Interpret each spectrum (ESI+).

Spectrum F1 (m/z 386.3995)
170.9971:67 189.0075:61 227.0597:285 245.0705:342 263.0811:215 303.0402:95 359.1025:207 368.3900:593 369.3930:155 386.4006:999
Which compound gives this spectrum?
Likely formula C24H51NO2 ([M+H]+, ion C24H52NO2+). RT = 24.2 min

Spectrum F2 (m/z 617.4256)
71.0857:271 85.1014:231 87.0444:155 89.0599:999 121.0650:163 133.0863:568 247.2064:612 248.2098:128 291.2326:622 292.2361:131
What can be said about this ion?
[M+H]+ of C33H60O10; probably Nonoxynol-9, CCCCCCCCCc1ccc(OCCOCCOCCOCCOCCOCCOCCOCCOCCO)cc1 or a near isomer. Estimated probability 0.89. RT = 25.3 min.
Annotated peaks: 71.0857 C5H11+; 85.1014 C6H13+; 87.0444 C4H7O2+; 89.0599 C4H9O2+; 121.0650 C8H9O+; 133.0863 C6H13O3+; 247.2064 C17H27O+; 291.2326 C19H31O2+
Candidates for C33H60O10 [M+H]+, with the chance of each: Nonoxynol-9, CCCCCCCCCc1ccc(OCCOCCOCCOCCOCCOCCOCCOCCOCCO)cc1, p=0.38; CCC(C)CC(C)(CC)c1ccc(OCCOCCOCCOCCOCCOCCOCCOCCOCCO)cc1, p=0.13; CCC(C)CCC(CC)c1ccc(OCCOCCOCCOCCOCCOCCOCCOCCOCCO)cc1, p=0.09; CCCCCCC(C)(C)c1ccc(OCCOCCOCCOCCOCCOCCOCCOCCOCCO)cc1, p=0.06; other, p=0.34

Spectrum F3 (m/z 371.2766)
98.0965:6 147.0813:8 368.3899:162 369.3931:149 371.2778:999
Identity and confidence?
Ion formula C19H40NaO5+; adduct and structure open. This ion alone may not settle the call. RT = 25.3 min

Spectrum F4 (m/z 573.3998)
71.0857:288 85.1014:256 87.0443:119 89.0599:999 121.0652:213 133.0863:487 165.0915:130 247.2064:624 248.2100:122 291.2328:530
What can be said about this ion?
[M+H]+ of C31H56O9; a weak lead is CCCCCCCCCc1ccc(OCCOCCOCCOCCOCCOCCOCCOCCO)cc1 or something close to it. Class: Phenol ethers. Estimated probability 0.52. RT = 25.5 min.
Annotated peaks: 71.0857 C5H11+; 85.1014 C6H13+; 87.0443 C4H7O2+; 121.0652 C8H9O+; 165.0915 C10H13O2+; 247.2064 C17H27O+; 291.2328 C19H31O2+
Candidates for C31H56O9 [M+H]+, with the chance of each: CCCCCCCCCc1ccc(OCCOCCOCCOCCOCCOCCOCCOCCO)cc1, p=0.25; CCCCCCC(C)(C)c1ccc(OCCOCCOCCOCCOCCOCCOCCOCCO)cc1, p=0.06; CCC(C)CCC(CC)c1ccc(OCCOCCOCCOCCOCCOCCOCCOCCO)cc1, p=0.03; other, p=0.66

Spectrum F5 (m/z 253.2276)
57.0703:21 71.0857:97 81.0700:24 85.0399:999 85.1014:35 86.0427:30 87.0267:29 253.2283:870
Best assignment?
Likely formula C15H28N2O ([M+H]+, ion C15H29N2O+). Estimated probability 0.87. RT = 25.8 min.
Annotated peaks: 71.0857 C5H11+; 85.0399 C3H5N2O+; 253.2283 C15H29N2O+ (precursor)
Candidates for C15H28N2O [M+H]+, with the chance of each: 2-cyano-N-dodecylacetamide, CCCCCCCCCCCCNC(=O)CC#N, p=0.27; other, p=0.73

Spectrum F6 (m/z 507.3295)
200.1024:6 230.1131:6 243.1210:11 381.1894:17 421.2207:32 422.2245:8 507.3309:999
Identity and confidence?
Tentative composition C27H48NaO7+. Estimated probability 0.64. RT = 25.8 min.
Annotated peaks: 243.1210 C10H20NaO5+; 381.1894 C18H30NaO7+; 421.2207 C21H34NaO7+ loss of C6H14; 507.3309 C27H48NaO7+ (precursor)

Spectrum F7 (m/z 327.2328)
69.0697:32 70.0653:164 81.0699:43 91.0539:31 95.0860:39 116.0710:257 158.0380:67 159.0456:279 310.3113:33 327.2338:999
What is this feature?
By mass alone: 116.0710 C5H10NO2+, 95.0860 C7H11+, 91.0539 C7H7+, 81.0699 C6H9+, 70.0653 C4H8N+, 69.0697 C5H9+. Possible markers: 70.0653 (proline immonium). RT = 26.9 min

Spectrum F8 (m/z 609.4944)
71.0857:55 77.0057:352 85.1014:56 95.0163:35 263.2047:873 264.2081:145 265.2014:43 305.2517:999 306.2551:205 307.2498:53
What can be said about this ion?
Tentative composition C34H73O4S2+. This ion alone may not settle the call. Estimated probability 0.67. RT = 27.3 min.
Annotated peaks: 71.0857 C5H11+; 77.0057 C2H5OS+; 85.1014 C6H13+; 263.2047 C14H31O2S+; 305.2517 C17H37O2S+

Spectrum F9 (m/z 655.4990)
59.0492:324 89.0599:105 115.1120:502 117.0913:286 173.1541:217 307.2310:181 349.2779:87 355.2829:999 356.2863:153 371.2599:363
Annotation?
By mass alone: 89.0599 C4H9O2+, 59.0492 C3H7O+. RT = 28.0 min

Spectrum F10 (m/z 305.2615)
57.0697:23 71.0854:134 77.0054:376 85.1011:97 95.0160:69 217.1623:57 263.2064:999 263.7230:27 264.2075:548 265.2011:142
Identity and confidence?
By mass alone: 85.1011 C6H13+, 71.0854 C5H11+. RT = 28.1 min

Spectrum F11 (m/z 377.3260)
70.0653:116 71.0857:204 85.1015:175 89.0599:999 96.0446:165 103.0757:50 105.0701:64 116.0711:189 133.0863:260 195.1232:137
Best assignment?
By mass alone: 116.0711 C5H10NO2+, 105.0701 C8H9+, 89.0599 C4H9O2+, 85.1015 C6H13+, 71.0857 C5H11+, 70.0653 C4H8N+. Possible markers: 89.0599 (polyethylene glycol unit). RT = 28.4 min

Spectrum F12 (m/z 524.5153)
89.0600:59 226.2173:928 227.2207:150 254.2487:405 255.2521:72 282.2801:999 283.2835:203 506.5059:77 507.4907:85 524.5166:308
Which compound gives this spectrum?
[M+H]+ of C32H65N3O2; a weak lead is N-[2-[2-(dodecanoylamino)ethylamino]ethyl]hexadecanamide, CCCCCCCCCCCCCCCC(=O)NCCNCCNC(=O)CCCCCCCCCCC or something close to it. Class: Fatty Acyls. Estimated probability 0.51. RT = 28.6 min.
Annotated peaks: 226.2173 C14H28NO+; 254.2487 C16H32NO+; 282.2801 C18H36NO+; 506.5059 C32H64N3O+ loss of H2O; 507.4907 C32H63N2O2+ loss of NH3; 524.5166 C32H66N3O2+ (precursor)
Candidates for C32H65N3O2 [M+H]+, with the chance of each: N-[2-[2-(dodecanoylamino)ethylamino]ethyl]hexadecanamide, CCCCCCCCCCCCCCCC(=O)NCCNCCNC(=O)CCCCCCCCCCC, p=0.40; other, p=0.60

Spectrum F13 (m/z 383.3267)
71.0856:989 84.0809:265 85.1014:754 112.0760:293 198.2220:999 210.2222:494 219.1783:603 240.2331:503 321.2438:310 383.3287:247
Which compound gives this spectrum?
By mass alone: 85.1014 C6H13+, 84.0809 C5H10N+, 71.0856 C5H11+. Possible markers: 84.0809 (lysine or pipecolate immonium). Formula candidates: C22H43N2O3+ 0.28. RT = 28.8 min

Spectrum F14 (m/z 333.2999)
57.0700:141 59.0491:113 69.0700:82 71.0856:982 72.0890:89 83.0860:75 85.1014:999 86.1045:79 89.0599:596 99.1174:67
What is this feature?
[M+H]+ of C19H40O4; a weak lead is 2-[2-(2-tridecoxyethoxy)ethoxy]ethanol, CCCCCCCCCCCCCOCCOCCOCCO or something close to it. Class: Organooxygen compounds. Estimated probability 0.59. RT = 28.9 min.
Annotated peaks: 57.0700 C4H9+; 59.0491 C3H7O+; 69.0700 C5H9+; 71.0856 C5H11+; 83.0860 C6H11+; 85.1014 C6H13+; 99.1174 C7H15+
Candidates for C19H40O4 [M+H]+, with the chance of each: 2-[2-(2-tridecoxyethoxy)ethoxy]ethanol, CCCCCCCCCCCCCOCCOCCOCCO, p=0.59; other, p=0.41

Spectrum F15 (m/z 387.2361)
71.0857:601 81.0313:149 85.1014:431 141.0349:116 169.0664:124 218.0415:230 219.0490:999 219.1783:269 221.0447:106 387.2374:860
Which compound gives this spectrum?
By mass alone: 85.1014 C6H13+, 71.0857 C5H11+. RT = 29.2 min

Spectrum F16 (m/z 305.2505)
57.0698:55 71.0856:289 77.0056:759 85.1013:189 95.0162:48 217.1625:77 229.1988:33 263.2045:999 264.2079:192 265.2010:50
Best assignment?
Likely formula C17H36O2S ([M+H]+, ion C17H37O2S+). Estimated probability 0.73. RT = 29.6 min.
Annotated peaks: 57.0698 C4H9+; 71.0856 C5H11+; 77.0056 C2H5OS+; 85.1013 C6H13+; 95.0162 C2H7O2S+; 217.1625 C12H25OS+ loss of C5H12O; 263.2045 C14H31O2S+ loss of C3H6
Candidates for C17H36O2S [M+H]+, with the chance of each: CCCCCCCCCCCCS(=O)CCOC(C)C (in silico), p=0.16; other, p=0.84

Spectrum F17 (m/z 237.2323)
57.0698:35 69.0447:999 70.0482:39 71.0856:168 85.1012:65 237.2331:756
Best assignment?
Likely formula C15H28N2 ([M+H]+, ion C15H29N2+). Class: Azoles. Estimated probability 0.71. RT = 29.7 min.
Annotated peaks: 69.0447 C3H5N2+; 71.0856 C5H11+; 85.1012 C6H13+; 237.2331 C15H29N2+ (precursor)
Candidates for C15H28N2 [M+H]+, with the chance of each: 1-dodecylimidazole, CCCCCCCCCCCCn1ccnc1, p=0.48; other, p=0.52

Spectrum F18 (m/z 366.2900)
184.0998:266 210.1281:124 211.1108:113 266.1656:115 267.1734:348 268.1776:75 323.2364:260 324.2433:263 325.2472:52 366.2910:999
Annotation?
Neutral losses: C3H6 to 324.2433. Formula candidates: C24H36N3+ 0.21. RT = 29.9 min

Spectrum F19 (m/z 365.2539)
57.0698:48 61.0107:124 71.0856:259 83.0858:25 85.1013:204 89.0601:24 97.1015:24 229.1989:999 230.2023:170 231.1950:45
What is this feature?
By mass alone: 85.1013 C6H13+, 71.0856 C5H11+. RT = 30.6 min

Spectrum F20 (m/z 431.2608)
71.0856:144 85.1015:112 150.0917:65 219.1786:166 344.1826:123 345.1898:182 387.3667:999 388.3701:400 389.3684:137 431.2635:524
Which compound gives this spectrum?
By mass alone: 85.1015 C6H13+, 71.0856 C5H11+. RT = 30.9 min

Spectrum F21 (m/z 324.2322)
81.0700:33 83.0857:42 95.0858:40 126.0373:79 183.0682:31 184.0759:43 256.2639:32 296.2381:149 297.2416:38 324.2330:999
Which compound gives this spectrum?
Ion formula C22H30NO+; adduct and structure open. This scan alone may not settle the call. Estimated probability 0.96. RT = 31.0 min.
Annotated peaks: 81.0700 C6H9+; 83.0857 C6H11+; 95.0858 C7H11+; 183.0682 C12H9NO+•; 184.0759 C12H10NO+; 296.2381 C21H30N+ loss of CO; 324.2330 C22H30NO+ (precursor)

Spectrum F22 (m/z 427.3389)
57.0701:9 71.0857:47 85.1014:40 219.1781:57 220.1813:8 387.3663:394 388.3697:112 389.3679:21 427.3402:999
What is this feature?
By mass alone: 85.1014 C6H13+, 71.0857 C5H11+. RT = 31.5 min

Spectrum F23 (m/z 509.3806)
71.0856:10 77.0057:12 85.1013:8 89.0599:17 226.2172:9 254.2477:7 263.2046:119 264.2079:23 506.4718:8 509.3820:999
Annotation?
By mass alone: 89.0599 C4H9O2+, 85.1013 C6H13+, 71.0856 C5H11+. RT = 32.0 min

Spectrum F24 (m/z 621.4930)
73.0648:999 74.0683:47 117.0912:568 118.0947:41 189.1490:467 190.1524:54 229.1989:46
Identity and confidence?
Tentative composition C34H69O9+. Estimated probability 0.57. RT = 32.1 min.
Annotated peaks: 73.0648 C4H9O+; 117.0912 C6H13O2+; 189.1490 C10H21O3+
Candidates for C34H68O9 [M+H]+, with the chance of each: CCCCCCCCC=CCCCCCCCCOCCOCCOCCOCCOCCOCCOCCOCCO, p=0.17; CCCCCCCCCCCCCCCCCC(=O)OCCOCCOCCOCCOCCOCCOCCOCC, p=0.04; other, p=0.79

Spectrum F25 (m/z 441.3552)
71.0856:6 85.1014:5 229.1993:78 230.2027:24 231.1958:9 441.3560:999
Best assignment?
By mass alone: 85.1014 C6H13+, 71.0856 C5H11+. RT = 33.3 min

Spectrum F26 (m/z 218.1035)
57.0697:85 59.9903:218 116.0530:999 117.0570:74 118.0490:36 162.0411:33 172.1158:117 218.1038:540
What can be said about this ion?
Likely formula C10H19NS2 ([M+H]+, ion C10H20NS2+). Estimated probability 0.76. RT = 33.4 min.
Annotated peaks: 57.0697 C4H9+; 59.9903 CH2NS+; 116.0530 C5H10NS+; 172.1158 C9H18NS+ loss of CH2S; 218.1038 C10H20NS2+ (precursor)

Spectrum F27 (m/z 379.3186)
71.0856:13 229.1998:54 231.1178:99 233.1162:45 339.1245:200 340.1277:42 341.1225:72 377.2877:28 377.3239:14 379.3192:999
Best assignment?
By mass alone: 71.0856 C5H11+. RT = 33.8 min

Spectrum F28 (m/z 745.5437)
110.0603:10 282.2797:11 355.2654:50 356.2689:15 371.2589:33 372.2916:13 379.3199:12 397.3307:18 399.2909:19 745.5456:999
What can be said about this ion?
Not annotated. RT = 33.9 min

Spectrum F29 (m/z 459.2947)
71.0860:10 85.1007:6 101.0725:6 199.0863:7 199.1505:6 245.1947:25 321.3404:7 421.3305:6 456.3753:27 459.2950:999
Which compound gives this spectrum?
By mass alone: 85.1007 C6H13+, 71.0860 C5H11+. RT = 34.6 min

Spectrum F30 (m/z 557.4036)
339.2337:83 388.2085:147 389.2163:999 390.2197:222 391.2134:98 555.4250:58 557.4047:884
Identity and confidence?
Tentative composition C30H62NaO3S2+. Estimated probability 0.57. RT = 35.1 min.
Annotated peaks: 339.2337 C18H36NaO2S+; 389.2163 C18H38NaO3S2+; 557.4047 C30H62NaO3S2+ (precursor)
Candidates for C30H62O3S2 [M+Na]+, with the chance of each: CCCCCCCCCCCCSCCOCCOCCS(=O)CCCCCCCCCCCC (in silico), p=0.13; other, p=0.87

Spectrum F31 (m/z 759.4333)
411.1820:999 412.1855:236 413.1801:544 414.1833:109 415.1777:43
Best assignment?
Formula candidates: C42H63O12+ 0.11. RT = 35.2 min

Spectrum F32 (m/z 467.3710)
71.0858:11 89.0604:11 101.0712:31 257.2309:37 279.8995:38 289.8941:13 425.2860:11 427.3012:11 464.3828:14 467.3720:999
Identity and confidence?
By mass alone: 101.0712 C4H9N2O+, 89.0604 C4H9O2+, 71.0858 C5H11+. Possible markers: 89.0604 (polyethylene glycol unit). RT = 35.6 min

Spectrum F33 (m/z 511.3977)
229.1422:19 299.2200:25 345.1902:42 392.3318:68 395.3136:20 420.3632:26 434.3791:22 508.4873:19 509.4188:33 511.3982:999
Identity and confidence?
Unassigned. RT = 35.9 min

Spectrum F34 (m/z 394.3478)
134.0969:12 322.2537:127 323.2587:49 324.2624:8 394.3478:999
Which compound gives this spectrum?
Tentatively DODPA, CC(C)(C)CC(C)(C)c1ccc(Nc2ccc(C(C)(C)CC(C)(C)C)cc2)cc1 (C28H43N, [M+H]+). Class: Benzene and substituted derivatives. Estimated probability 0.64. RT = 36.1 min.
Annotated peaks: 134.0969 C9H12N+; 322.2537 C23H32N+ loss of C5H12; 394.3478 C28H44N+ (precursor)
Candidates for C28H43N [M+H]+, with the chance of each: DODPA, CC(C)(C)CC(C)(C)c1ccc(Nc2ccc(C(C)(C)CC(C)(C)C)cc2)cc1, p=0.64; CCCCCC(C)(C)c1ccc(Nc2ccc(C(C)(C)CCCCC)cc2)cc1, p=0.12; CCC(C)(C)C(C)(C)c1ccc(Nc2ccc(C(C)(C)C(C)(C)CC)cc2)cc1, p=0.04; other, p=0.20

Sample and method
Acquired on: maXis
Preparation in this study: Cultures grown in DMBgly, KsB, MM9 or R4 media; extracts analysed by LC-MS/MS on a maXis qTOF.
Run type: medium control
Medium: R4
Project: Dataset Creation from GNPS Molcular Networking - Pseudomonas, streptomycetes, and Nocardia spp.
